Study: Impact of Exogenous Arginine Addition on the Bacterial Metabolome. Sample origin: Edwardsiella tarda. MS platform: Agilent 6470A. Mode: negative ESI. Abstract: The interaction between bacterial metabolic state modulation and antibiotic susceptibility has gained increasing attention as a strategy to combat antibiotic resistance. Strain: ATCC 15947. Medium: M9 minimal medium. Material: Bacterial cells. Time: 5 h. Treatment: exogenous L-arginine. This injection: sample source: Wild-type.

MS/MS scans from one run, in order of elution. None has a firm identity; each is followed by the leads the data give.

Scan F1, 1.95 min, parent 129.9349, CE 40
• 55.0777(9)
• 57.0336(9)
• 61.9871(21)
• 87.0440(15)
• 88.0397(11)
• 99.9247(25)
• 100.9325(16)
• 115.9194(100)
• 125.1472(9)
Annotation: Reads as inorganic or metal-containing ion. Estimated probability 0.80. The spectrum may be mixed.

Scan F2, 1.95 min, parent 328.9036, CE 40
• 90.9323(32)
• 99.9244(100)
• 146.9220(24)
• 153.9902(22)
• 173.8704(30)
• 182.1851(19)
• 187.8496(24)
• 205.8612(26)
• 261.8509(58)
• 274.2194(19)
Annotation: Reads as inorganic or metal-containing ion. Estimated probability 0.80.

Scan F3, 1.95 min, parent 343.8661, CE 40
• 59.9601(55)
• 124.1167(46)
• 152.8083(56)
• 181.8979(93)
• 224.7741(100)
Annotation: Reads as inorganic or metal-containing ion. Estimated probability 0.65. The spectrum may be mixed.

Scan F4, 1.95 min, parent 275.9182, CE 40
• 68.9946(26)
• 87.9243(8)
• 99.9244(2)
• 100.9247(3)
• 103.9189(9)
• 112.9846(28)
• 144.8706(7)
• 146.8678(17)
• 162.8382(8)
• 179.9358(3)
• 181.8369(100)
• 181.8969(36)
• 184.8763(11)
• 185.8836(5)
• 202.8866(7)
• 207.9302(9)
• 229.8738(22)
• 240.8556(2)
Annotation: Reads as inorganic or metal-containing ion. Estimated probability 0.80. The spectrum may be mixed.

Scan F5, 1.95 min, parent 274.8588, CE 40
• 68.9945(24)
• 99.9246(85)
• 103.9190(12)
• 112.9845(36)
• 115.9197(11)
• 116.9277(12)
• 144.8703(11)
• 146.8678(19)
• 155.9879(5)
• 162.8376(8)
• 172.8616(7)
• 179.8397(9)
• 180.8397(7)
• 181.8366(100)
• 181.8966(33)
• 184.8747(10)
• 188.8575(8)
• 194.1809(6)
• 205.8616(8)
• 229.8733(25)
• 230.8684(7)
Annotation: Reads as inorganic or metal-containing ion. Estimated probability 0.80.

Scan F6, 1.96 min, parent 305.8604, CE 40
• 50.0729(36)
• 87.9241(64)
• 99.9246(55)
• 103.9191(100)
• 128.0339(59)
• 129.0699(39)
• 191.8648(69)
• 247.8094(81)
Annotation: Reads as inorganic or metal-containing ion. Estimated probability 0.65.

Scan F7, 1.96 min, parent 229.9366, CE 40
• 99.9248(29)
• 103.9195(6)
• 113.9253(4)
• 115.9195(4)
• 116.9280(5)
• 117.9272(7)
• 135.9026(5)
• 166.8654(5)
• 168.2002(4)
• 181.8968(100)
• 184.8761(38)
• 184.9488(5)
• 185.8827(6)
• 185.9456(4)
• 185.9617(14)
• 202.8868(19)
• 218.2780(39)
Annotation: Reads as inorganic or metal-containing ion. Estimated probability 0.80. The spectrum may be mixed.

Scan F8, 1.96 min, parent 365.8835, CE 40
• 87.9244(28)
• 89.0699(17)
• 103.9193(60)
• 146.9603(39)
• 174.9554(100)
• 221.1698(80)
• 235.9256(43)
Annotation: Reads as inorganic or metal-containing ion. Estimated probability 0.80.

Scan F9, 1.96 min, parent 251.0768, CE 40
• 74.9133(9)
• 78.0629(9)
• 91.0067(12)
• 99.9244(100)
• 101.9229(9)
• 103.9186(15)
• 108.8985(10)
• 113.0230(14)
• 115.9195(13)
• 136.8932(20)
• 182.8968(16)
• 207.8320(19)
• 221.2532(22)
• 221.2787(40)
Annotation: Reads as inorganic or metal-containing ion. This scan alone may not settle the call. Estimated probability 0.78. The spectrum may be mixed.

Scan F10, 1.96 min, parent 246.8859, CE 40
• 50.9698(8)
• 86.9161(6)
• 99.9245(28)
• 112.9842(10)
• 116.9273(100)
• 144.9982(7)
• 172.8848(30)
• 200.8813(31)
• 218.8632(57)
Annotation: Reads as inorganic or metal-containing ion. Estimated probability 0.80.

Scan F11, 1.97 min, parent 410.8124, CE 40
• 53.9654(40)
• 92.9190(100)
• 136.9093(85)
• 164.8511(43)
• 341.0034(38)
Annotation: Reads as inorganic or metal-containing ion. Estimated probability 0.65.

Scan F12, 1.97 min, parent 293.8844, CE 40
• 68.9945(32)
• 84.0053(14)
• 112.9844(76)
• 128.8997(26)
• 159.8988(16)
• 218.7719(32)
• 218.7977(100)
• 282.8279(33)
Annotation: Reads as inorganic or metal-containing ion. Estimated probability 0.65.

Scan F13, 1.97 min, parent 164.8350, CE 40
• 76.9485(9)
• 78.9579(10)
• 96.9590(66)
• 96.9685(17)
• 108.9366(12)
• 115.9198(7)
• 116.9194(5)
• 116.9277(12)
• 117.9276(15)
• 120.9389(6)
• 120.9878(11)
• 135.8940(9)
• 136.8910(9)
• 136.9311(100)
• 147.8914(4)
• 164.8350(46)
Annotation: Reads as inorganic or metal-containing ion. Estimated probability 0.80. The spectrum may be mixed.

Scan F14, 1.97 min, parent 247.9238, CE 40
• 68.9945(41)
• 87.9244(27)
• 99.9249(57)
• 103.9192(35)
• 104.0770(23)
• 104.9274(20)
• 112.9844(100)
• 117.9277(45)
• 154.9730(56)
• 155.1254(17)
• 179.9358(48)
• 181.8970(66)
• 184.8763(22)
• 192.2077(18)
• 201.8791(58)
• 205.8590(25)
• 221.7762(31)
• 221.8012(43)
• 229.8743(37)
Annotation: Reads as inorganic or metal-containing ion. Estimated probability 0.80. The spectrum may be mixed.

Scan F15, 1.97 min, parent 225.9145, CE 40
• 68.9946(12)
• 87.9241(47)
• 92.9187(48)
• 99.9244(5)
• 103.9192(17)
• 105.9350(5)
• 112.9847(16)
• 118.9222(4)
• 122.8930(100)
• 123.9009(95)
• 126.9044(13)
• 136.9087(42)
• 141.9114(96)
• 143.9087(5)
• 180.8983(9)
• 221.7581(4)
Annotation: Reads as inorganic or metal-containing ion. Estimated probability 0.80. The spectrum may be mixed.

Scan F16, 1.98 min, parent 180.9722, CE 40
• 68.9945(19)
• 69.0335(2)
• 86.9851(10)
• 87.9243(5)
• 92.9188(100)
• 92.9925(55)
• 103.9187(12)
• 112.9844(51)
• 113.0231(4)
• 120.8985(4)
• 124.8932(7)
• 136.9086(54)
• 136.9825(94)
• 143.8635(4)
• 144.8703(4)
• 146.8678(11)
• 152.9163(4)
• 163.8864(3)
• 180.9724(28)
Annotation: Reads as inorganic or metal-containing ion. Estimated probability 0.80.
